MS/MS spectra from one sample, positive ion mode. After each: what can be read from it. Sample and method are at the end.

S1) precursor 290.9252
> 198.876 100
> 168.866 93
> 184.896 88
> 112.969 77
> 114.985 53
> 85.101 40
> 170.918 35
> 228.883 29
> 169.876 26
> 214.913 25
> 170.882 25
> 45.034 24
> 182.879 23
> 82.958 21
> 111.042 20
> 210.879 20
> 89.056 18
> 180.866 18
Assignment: Low-mass fragments fit 85.101 C6H13+, 45.034 C2H5O+.

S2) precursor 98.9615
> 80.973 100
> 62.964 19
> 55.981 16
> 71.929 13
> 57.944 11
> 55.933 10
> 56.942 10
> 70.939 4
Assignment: Likely inorganic or metal-containing ion.

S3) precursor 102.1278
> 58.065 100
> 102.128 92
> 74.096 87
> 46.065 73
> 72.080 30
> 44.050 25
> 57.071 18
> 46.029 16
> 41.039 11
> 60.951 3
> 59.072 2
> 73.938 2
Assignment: Likely Triethylamine, CCN(CC)CC (C6H15N, [M+H]+). Class: Organonitrogen compounds.
Peak assignments: 102.128 = C6H16N+ precursor | 74.096 = C4H12N+ loss of C2H4 | 72.080 = C4H10N+ loss of C2H6 | 58.065 = C3H8N+ loss of C3H8 | 46.065 = C2H8N+ loss of C4H8 | 44.050 = C2H6N+ loss of C4H10 | 41.039 = C3H5+ loss of C3H11N
Ranked candidates for C6H15N [M+H]+: Triethylamine, CCN(CC)CC (0.80) | not listed (0.20)

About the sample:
Organism: Homo sapiens
MS platform: 6545 Q-TOF LC/MS
Study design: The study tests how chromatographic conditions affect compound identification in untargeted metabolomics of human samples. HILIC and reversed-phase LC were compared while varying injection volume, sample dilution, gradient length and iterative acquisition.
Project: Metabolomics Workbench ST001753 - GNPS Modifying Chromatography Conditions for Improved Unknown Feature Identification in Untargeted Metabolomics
